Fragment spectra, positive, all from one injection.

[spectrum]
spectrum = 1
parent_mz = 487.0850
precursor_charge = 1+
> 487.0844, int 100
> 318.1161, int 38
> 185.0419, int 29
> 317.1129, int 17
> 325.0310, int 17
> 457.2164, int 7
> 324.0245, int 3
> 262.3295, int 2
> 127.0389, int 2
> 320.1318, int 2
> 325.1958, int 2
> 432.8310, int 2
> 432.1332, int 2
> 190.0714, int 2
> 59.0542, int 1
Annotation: Composition C21H20NaO12+; not identified further. RT 284 s.

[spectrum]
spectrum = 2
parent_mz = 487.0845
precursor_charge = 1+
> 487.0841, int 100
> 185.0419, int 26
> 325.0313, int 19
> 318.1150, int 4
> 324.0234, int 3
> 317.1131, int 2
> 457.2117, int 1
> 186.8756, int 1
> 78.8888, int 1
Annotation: Tentatively Hyperoside, O=c1c(OC2OC(CO)C(O)C(O)C2O)c(-c2ccc(O)c(O)c2)oc2cc(O)cc(O)c12 or a related isomer (C21H20O12, [M+Na]+). Likely class: Flavonoids. RT 283 s.
Ranked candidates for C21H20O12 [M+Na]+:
  Hyperoside, O=c1c(OC2OC(CO)C(O)C(O)C2O)c(-c2ccc(O)c(O)c2)oc2cc(O)cc(O)c12, p=0.64
  Isoquercitroside, O=c1c(OC2OC(C(O)CO)C(O)C2O)c(-c2ccc(O)c(O)c2)oc2cc(O)cc(O)c12, p=0.08
  other, p=0.28
Peak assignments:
  487.0841 precursor
  325.0313 C15H10NaO7+
  185.0419 C6H10NaO5+

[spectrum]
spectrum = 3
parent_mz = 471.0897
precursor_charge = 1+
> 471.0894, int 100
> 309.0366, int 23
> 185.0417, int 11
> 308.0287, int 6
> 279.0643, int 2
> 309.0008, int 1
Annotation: Likely Kaempferol-3-O-glucoside, O=c1c(OC2OC(CO)C(O)C(O)C2O)c(-c2ccc(O)cc2)oc2cc(O)cc(O)c12 or a close isomer (C21H20O11, [M+Na]+). Likely class: Flavonoids. RT 288 s.
Ranked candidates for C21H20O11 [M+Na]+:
  Kaempferol-3-O-glucoside, O=c1c(OC2OC(CO)C(O)C(O)C2O)c(-c2ccc(O)cc2)oc2cc(O)cc(O)c12, p=0.80
  other, p=0.20
Peak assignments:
  471.0894 precursor
  309.0366 C15H10NaO6+
  308.0287 C15H9NaO6+•
  185.0417 C6H10NaO5+

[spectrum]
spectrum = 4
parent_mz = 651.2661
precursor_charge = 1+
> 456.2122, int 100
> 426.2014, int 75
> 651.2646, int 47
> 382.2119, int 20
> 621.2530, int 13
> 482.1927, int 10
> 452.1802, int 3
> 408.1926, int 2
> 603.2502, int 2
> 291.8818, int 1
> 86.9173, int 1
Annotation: Best ion formula, uncertain: C33H39N4O10+. This scan alone may not settle the call. RT 285 s.
Peak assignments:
  651.2646 precursor
  621.2530 C32H37N4O9+
  482.1927 C25H28N3O7+
  456.2122 C24H30N3O6+
  426.2014 C23H28N3O5+
  382.2119 C22H28N3O3+

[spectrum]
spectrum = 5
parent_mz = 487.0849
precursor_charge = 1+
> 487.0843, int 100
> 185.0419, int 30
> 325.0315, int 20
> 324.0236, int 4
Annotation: Tentatively Hyperoside, O=c1c(OC2OC(CO)C(O)C(O)C2O)c(-c2ccc(O)c(O)c2)oc2cc(O)cc(O)c12 or a related isomer (C21H20O12, [M+Na]+). Likely class: Flavonoids. RT 280 s.
Ranked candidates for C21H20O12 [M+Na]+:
  Hyperoside, O=c1c(OC2OC(CO)C(O)C(O)C2O)c(-c2ccc(O)c(O)c2)oc2cc(O)cc(O)c12, p=0.65
  Isoquercitroside, O=c1c(OC2OC(C(O)CO)C(O)C2O)c(-c2ccc(O)c(O)c2)oc2cc(O)cc(O)c12, p=0.08
  other, p=0.27
Peak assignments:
  487.0843 precursor
  325.0315 C15H10NaO7+
  324.0236 C15H9NaO7+•
  185.0419 C6H10NaO5+

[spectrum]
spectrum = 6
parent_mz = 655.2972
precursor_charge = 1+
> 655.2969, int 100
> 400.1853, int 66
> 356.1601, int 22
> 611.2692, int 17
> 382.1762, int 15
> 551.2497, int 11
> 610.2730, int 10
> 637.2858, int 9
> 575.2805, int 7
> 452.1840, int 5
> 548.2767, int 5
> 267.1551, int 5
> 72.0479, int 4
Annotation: Best ion formula, uncertain: C32H47O14+. This scan alone may not settle the call. RT 289 s.

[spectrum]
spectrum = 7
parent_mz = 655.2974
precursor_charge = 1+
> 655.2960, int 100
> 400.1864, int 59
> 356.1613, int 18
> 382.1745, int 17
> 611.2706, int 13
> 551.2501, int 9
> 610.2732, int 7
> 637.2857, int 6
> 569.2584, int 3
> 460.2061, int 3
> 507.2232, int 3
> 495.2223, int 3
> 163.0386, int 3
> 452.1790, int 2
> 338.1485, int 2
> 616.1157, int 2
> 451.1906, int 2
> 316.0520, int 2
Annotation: Best ion formula, uncertain: C32H47O14+. This scan alone may not settle the call. RT 285 s.
Peak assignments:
  655.2960 precursor
  637.2857 C32H45O13+
  611.2706 C30H43O13+
  569.2584 C28H41O12+
  551.2501 C28H39O11+
  507.2232 C26H35O10+
  495.2223 C25H35O10+
  400.1864 C23H28O6+•
  356.1613 C21H24O5+•
  163.0386 C9H7O3+

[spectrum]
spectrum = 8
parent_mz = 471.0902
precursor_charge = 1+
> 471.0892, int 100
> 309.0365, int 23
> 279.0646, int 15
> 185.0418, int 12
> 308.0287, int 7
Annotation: Likely Kaempferol-3-O-glucoside, O=c1c(OC2OC(CO)C(O)C(O)C2O)c(-c2ccc(O)cc2)oc2cc(O)cc(O)c12 or a close isomer (C21H20O11, [M+Na]+). Likely class: Flavonoids. RT 285 s.
Ranked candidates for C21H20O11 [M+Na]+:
  Kaempferol-3-O-glucoside, O=c1c(OC2OC(CO)C(O)C(O)C2O)c(-c2ccc(O)cc2)oc2cc(O)cc(O)c12, p=0.80
  other, p=0.20
Peak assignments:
  471.0892 precursor
  309.0365 C15H10NaO6+
  308.0287 C15H9NaO6+•
  279.0646 C17H11O4+
  185.0418 C6H10NaO5+

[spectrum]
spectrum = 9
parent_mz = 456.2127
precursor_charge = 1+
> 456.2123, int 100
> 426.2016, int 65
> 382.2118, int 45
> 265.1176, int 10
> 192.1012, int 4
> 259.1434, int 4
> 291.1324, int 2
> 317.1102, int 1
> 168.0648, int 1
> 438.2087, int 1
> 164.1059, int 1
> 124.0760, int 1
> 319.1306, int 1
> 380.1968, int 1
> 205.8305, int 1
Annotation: Best ion formula, uncertain: C24H30N3O6+. This scan alone may not settle the call. RT 288 s.
Peak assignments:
  456.2123 precursor
  426.2016 C23H28N3O5+
  382.2118 C22H28N3O3+
  265.1176 C13H17N2O4+
  259.1434 C15H19N2O2+
  192.1012 C11H14NO2+

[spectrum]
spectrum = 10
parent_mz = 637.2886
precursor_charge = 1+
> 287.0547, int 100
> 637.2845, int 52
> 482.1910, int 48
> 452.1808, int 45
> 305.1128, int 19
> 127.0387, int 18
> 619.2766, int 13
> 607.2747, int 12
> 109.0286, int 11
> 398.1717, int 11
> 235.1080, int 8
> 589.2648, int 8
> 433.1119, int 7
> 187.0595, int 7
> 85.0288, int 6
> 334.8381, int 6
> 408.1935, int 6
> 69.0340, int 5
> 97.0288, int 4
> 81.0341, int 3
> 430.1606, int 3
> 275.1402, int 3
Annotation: Losses from the precursor: H2O to 619.2766. Fragments with one fitting formula: 109.0286 C6H5O2+, 85.0288 C4H5O2+. Formula: undetermined. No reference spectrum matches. RT 279 s.

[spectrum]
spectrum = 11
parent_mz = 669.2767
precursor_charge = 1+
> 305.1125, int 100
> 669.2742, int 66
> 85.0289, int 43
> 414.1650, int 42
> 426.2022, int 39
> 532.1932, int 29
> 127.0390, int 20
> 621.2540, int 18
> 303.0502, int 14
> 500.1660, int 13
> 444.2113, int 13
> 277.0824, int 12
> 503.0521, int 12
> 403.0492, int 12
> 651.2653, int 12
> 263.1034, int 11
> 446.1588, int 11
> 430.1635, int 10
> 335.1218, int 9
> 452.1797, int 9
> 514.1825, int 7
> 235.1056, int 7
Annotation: Best ion formula, uncertain: C32H45O15+. This scan alone may not settle the call. RT 279 s.
Peak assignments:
  669.2742 precursor
  651.2653 C32H43O14+
  621.2540 C31H41O13+
  532.1932 C27H32O11+•
  446.1588 C23H26O9+•
  430.1635 C23H26O8+•
  426.2022 C25H30O6+•
  403.0492 C15H15O13+
  303.0502 C15H11O7+
  127.0390 C6H7O3+
  85.0289 C4H5O2+

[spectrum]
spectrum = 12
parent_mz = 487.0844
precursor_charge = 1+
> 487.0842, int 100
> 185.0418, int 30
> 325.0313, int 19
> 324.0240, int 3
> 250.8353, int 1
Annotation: Tentatively Hyperoside, O=c1c(OC2OC(CO)C(O)C(O)C2O)c(-c2ccc(O)c(O)c2)oc2cc(O)cc(O)c12 or a related isomer (C21H20O12, [M+Na]+). Likely class: Flavonoids. RT 281 s.
Ranked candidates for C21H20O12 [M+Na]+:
  Hyperoside, O=c1c(OC2OC(CO)C(O)C(O)C2O)c(-c2ccc(O)c(O)c2)oc2cc(O)cc(O)c12, p=0.65
  Isoquercitroside, O=c1c(OC2OC(C(O)CO)C(O)C2O)c(-c2ccc(O)c(O)c2)oc2cc(O)cc(O)c12, p=0.08
  other, p=0.27
Peak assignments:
  487.0842 precursor
  325.0313 C15H10NaO7+
  324.0240 C15H9NaO7+•
  185.0418 C6H10NaO5+

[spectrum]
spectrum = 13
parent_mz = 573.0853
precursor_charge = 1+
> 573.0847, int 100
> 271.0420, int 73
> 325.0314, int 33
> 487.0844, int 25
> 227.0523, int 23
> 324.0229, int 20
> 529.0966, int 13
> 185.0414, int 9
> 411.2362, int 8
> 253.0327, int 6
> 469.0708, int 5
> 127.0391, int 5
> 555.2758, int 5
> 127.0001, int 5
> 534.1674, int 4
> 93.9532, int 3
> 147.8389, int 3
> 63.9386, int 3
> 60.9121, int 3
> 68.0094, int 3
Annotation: Tentatively Quercetin 3-O-malonylglucoside, O=C(O)CC(=O)OCC1OC(Oc2c(-c3ccc(O)c(O)c3)oc3cc(O)cc(O)c3c2=O)C(O)C(O)C1O or a related isomer (C24H22O15, [M+Na]+). Likely class: Flavonoids. RT 285 s.
Ranked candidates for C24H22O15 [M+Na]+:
  Quercetin 3-O-malonylglucoside, O=C(O)CC(=O)OCC1OC(Oc2c(-c3ccc(O)c(O)c3)oc3cc(O)cc(O)c3c2=O)C(O)C(O)C1O, p=0.54
  O=C(O)CC(=O)OC1C(O)C(CO)OC(Oc2c(-c3ccc(O)c(O)c3)oc3cc(O)cc(O)c3c2=O)C1O, p=0.07
  O=C(O)CC(=O)OC1C(Oc2c(-c3ccc(O)c(O)c3)oc3cc(O)cc(O)c3c2=O)OC(CO)C(O)C1O, p=0.05
  other, p=0.34
Peak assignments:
  573.0847 precursor
  529.0966 C23H22NaO13+
  487.0844 C21H20NaO12+
  325.0314 C15H10NaO7+
  324.0229 C15H9NaO7+•
  271.0420 C9H12NaO8+
  253.0327 C9H10NaO7+
  227.0523 C8H12NaO6+
  185.0414 C6H10NaO5+
  127.0391 C6H7O3+
  127.0001 C3H4NaO4+

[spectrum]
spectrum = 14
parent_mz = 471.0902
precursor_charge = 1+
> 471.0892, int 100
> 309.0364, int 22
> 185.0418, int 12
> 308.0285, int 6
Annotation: Likely Kaempferol-3-O-glucoside, O=c1c(OC2OC(CO)C(O)C(O)C2O)c(-c2ccc(O)cc2)oc2cc(O)cc(O)c12 or a close isomer (C21H20O11, [M+Na]+). Likely class: Flavonoids. RT 286 s.
Ranked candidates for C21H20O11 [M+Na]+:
  Kaempferol-3-O-glucoside, O=c1c(OC2OC(CO)C(O)C(O)C2O)c(-c2ccc(O)cc2)oc2cc(O)cc(O)c12, p=0.82
  kaempferol 3-O-glucofuranoside, O=c1c(OC2OC(C(O)CO)C(O)C2O)c(-c2ccc(O)cc2)oc2cc(O)cc(O)c12, p=0.04
  other, p=0.14
Peak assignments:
  471.0892 precursor
  309.0364 C15H10NaO6+
  308.0285 C15H9NaO6+•
  185.0418 C6H10NaO5+

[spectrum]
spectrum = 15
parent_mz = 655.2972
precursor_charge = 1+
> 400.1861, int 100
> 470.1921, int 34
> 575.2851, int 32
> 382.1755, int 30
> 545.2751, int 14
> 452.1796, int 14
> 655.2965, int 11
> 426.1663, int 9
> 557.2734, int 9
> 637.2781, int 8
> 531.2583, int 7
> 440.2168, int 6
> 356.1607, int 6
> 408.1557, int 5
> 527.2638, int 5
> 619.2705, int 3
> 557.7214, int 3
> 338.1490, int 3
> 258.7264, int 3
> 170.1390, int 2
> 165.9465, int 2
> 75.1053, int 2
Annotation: Best ion formula, uncertain: C32H47O14+. This scan alone may not settle the call. RT 282 s.

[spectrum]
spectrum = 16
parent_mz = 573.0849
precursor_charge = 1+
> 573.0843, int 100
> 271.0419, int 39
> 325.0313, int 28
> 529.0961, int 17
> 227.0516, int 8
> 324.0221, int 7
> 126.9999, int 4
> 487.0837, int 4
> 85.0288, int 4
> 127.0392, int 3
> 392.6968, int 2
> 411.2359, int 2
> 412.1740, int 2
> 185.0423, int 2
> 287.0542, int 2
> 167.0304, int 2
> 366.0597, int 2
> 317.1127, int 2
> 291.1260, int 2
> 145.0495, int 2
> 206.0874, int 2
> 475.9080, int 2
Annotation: Tentatively Quercetin 3-O-malonylglucoside, O=C(O)CC(=O)OCC1OC(Oc2c(-c3ccc(O)c(O)c3)oc3cc(O)cc(O)c3c2=O)C(O)C(O)C1O or a related isomer (C24H22O15, [M+Na]+). Likely class: Flavonoids. RT 290 s.
Ranked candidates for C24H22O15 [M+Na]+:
  Quercetin 3-O-malonylglucoside, O=C(O)CC(=O)OCC1OC(Oc2c(-c3ccc(O)c(O)c3)oc3cc(O)cc(O)c3c2=O)C(O)C(O)C1O, p=0.54
  O=C(O)CC(=O)OC1C(O)C(CO)OC(Oc2c(-c3ccc(O)c(O)c3)oc3cc(O)cc(O)c3c2=O)C1O, p=0.07
  O=C(O)CC(=O)OC1C(Oc2c(-c3ccc(O)c(O)c3)oc3cc(O)cc(O)c3c2=O)OC(CO)C(O)C1O, p=0.05
  other, p=0.34
Peak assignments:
  573.0843 precursor
  529.0961 C23H22NaO13+
  487.0837 C21H20NaO12+
  325.0313 C15H10NaO7+
  271.0419 C9H12NaO8+
  227.0516 C8H12NaO6+
  185.0423 C6H10NaO5+
  145.0495 C6H9O4+
  127.0392 C6H7O3+
  126.9999 C3H4NaO4+
  85.0288 C4H5O2+

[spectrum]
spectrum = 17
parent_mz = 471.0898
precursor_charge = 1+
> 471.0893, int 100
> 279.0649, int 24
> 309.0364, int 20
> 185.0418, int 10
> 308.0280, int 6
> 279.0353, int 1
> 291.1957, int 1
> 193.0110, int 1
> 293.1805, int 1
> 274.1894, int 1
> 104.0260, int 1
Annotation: Likely Kaempferol-3-O-glucoside, O=c1c(OC2OC(CO)C(O)C(O)C2O)c(-c2ccc(O)cc2)oc2cc(O)cc(O)c12 or a close isomer (C21H20O11, [M+Na]+). Likely class: Flavonoids. RT 289 s.
Ranked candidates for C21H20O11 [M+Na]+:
  Kaempferol-3-O-glucoside, O=c1c(OC2OC(CO)C(O)C(O)C2O)c(-c2ccc(O)cc2)oc2cc(O)cc(O)c12, p=0.79
  other, p=0.21
Peak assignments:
  471.0893 precursor
  309.0364 C15H10NaO6+
  308.0280 C15H9NaO6+•
  279.0649 C17H11O4+
  279.0353 C9H11O10+
  185.0418 C6H10NaO5+

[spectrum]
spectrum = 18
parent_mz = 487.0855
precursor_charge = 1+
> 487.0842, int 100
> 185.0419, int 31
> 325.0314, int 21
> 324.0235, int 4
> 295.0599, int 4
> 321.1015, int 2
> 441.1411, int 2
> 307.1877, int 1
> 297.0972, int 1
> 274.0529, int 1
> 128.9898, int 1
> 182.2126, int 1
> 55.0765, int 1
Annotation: Tentatively Hyperoside, O=c1c(OC2OC(CO)C(O)C(O)C2O)c(-c2ccc(O)c(O)c2)oc2cc(O)cc(O)c12 or a related isomer (C21H20O12, [M+Na]+). RT 279 s.
Ranked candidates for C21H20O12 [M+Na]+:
  Hyperoside, O=c1c(OC2OC(CO)C(O)C(O)C2O)c(-c2ccc(O)c(O)c2)oc2cc(O)cc(O)c12, p=0.64
  Isoquercitroside, O=c1c(OC2OC(C(O)CO)C(O)C2O)c(-c2ccc(O)c(O)c2)oc2cc(O)cc(O)c12, p=0.08
  other, p=0.28
Peak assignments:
  487.0842 precursor
  325.0314 C15H10NaO7+
  324.0235 C15H9NaO7+•
  295.0599 C17H11O5+
  185.0419 C6H10NaO5+

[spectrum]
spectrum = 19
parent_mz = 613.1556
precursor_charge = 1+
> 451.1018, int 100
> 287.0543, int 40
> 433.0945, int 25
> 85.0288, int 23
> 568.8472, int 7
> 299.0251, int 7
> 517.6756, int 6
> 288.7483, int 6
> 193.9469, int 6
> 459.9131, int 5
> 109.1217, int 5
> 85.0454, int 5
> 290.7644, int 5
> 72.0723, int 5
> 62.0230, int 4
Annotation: Losses from the precursor: C6H10O5 to 451.1018, C6H12O6 to 433.0945. Fragments with one fitting formula: 85.0288 C4H5O2+. Formula: undetermined. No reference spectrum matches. RT 279 s.

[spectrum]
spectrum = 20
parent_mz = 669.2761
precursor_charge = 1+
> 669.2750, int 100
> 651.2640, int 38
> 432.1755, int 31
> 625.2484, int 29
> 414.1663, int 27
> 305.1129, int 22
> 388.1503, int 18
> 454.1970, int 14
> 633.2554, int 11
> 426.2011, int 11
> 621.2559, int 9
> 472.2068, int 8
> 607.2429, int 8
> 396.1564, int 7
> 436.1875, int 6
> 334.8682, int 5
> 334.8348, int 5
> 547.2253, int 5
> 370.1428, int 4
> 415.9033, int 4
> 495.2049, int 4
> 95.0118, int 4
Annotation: Best ion formula, uncertain: C32H38N8NaO7+. RT 289 s.
Peak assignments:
  669.2750 precursor
  651.2640 C32H36N8NaO6+
  625.2484 C30H34N8NaO6+
  621.2559 C31H34N8NaO5+
  547.2253 C26H32N6NaO6+

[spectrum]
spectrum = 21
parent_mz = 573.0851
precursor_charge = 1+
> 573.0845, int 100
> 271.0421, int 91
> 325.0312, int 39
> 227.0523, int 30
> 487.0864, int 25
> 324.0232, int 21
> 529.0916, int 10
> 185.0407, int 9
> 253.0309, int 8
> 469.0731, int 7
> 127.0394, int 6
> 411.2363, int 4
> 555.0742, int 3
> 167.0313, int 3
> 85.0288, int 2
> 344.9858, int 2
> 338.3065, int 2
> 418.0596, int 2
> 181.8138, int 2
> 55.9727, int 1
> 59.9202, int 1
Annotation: Tentatively Quercetin 3-O-malonylglucoside, O=C(O)CC(=O)OCC1OC(Oc2c(-c3ccc(O)c(O)c3)oc3cc(O)cc(O)c3c2=O)C(O)C(O)C1O or a related isomer (C24H22O15, [M+Na]+). Likely class: Flavonoids. RT 284 s.
Ranked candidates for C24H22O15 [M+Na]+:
  Quercetin 3-O-malonylglucoside, O=C(O)CC(=O)OCC1OC(Oc2c(-c3ccc(O)c(O)c3)oc3cc(O)cc(O)c3c2=O)C(O)C(O)C1O, p=0.54
  O=C(O)CC(=O)OC1C(O)C(CO)OC(Oc2c(-c3ccc(O)c(O)c3)oc3cc(O)cc(O)c3c2=O)C1O, p=0.07
  O=C(O)CC(=O)OC1C(Oc2c(-c3ccc(O)c(O)c3)oc3cc(O)cc(O)c3c2=O)OC(CO)C(O)C1O, p=0.05
  other, p=0.34
Peak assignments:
  573.0845 precursor
  469.0731 C21H18NaO11+
  325.0312 C15H10NaO7+
  324.0232 C15H9NaO7+•
  271.0421 C9H12NaO8+
  253.0309 C9H10NaO7+
  227.0523 C8H12NaO6+
  127.0394 C6H7O3+

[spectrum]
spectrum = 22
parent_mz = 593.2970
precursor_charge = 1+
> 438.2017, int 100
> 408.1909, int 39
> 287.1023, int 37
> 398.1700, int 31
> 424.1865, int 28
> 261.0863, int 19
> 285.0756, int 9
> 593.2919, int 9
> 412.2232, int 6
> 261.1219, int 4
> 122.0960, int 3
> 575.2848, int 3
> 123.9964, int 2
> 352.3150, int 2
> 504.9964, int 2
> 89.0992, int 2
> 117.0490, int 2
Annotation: Formula candidates: C32H41N4O7+, score 0.17. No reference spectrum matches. RT 290 s.

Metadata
Source: Dryopteris
Mass spectrometer: Orbitrap Fusion
Sample: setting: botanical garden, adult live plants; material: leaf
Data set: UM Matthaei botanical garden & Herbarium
Tags: Plant peptides
MassIVE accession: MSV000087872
